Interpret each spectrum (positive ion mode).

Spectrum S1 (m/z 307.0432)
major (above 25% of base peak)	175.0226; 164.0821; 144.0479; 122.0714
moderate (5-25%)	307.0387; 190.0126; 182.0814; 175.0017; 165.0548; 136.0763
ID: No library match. No confident formula. Losses from the precursor: C5H8O4 to 175.0017. Small ions: 122.0714 C6H8N3+. Retention 22 s.

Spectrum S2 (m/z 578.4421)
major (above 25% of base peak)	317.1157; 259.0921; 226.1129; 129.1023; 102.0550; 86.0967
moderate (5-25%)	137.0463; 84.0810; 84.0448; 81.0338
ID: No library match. No confident formula. Small ions: 129.1023 C6H13N2O+, 102.0550 C4H8NO2+, 86.0967 C5H12N+, 84.0810 C5H10N+, 84.0448 C4H6NO+, 81.0338 C5H5O+. Possible markers: 86.0967 (leucine or isoleucine immonium), 84.0810 (lysine or pipecolate immonium), 84.0448 (glutamate or glutamine fragment). Retention 23 s.

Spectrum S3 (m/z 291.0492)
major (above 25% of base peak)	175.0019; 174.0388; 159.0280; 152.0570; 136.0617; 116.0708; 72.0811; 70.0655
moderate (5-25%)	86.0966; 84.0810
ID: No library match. Candidate ion formulas, none certain: C8H12N4O6P+, score 0.13. Small ions: 136.0617 C5H6N5+, 116.0708 C5H10NO2+, 86.0966 C5H12N+, 84.0810 C5H10N+, 72.0811 C4H10N+, 70.0655 C4H8N+. Possible markers: 136.0617 (protonated adenine), 86.0966 (leucine or isoleucine immonium), 84.0810 (lysine or pipecolate immonium). Retention 24 s.

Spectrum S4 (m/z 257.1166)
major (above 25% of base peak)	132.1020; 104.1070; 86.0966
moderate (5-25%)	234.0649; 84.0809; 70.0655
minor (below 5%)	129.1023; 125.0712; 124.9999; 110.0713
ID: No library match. Candidate ion formulas, none certain: C8H21N2O5S+, score 0.12; C10H18N4O2P+, score 0.10. Small ions: 132.1020 C6H14NO2+, 104.1070 C5H14NO+, 86.0966 C5H12N+, 84.0809 C5H10N+, 70.0655 C4H8N+. Possible markers: 104.1070 (choline). Retention 24 s.

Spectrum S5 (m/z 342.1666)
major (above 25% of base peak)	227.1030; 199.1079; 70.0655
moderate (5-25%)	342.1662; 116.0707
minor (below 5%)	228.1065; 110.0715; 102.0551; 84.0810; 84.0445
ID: Likely Pro-Glu-Pro, O=C(O)CCC(NC(=O)C1CCCN1)C(=O)N1CCCC1C(=O)O or a close isomer (C15H23N3O6, [M+H]+). Retention 25 s.
Ranked candidates for C15H23N3O6 [M+H]+: Pro-Glu-Pro, O=C(O)CCC(NC(=O)C1CCCN1)C(=O)N1CCCC1C(=O)O, p=73%; not listed, p=27%
Peak formulas, by exact mass: m/z 70.0655 C4H8N+; m/z 116.0707 C5H10NO2+; m/z 199.1079 C9H15N2O3+; m/z 227.1030 C10H15N2O4+; m/z 342.1662 C15H24N3O6+ precursor

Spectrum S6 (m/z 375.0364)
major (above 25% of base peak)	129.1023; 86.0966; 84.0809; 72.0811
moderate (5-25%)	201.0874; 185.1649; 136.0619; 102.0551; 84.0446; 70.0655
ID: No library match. Candidate ion formulas, none certain: C10H13N6O6P2+, score 0.28. Small ions: 136.0619 C5H6N5+, 129.1023 C6H13N2O+, 102.0551 C4H8NO2+, 86.0966 C5H12N+, 84.0809 C5H10N+, 84.0446 C4H6NO+, 72.0811 C4H10N+, 70.0655 C4H8N+. Possible markers: 136.0619 (protonated adenine), 86.0966 (leucine or isoleucine immonium), 84.0809 (lysine or pipecolate immonium). Retention 25 s.

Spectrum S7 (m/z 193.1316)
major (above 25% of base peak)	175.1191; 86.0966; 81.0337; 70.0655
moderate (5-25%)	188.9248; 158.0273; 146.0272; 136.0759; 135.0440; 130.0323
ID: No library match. No confident formula. Small ions: 86.0966 C5H12N+, 70.0655 C4H8N+. Possible markers: 86.0966 (leucine or isoleucine immonium), 70.0655 (proline immonium). Retention 26 s.

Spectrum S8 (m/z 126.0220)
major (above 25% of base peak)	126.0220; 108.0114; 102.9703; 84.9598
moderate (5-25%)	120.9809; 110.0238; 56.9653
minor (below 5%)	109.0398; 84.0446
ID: [M+H]+ of C2H7NO3S: Taurine, NCCS(=O)(=O)O. Some main peaks are unassigned, so the spectrum may be mixed. Retention 26 s.
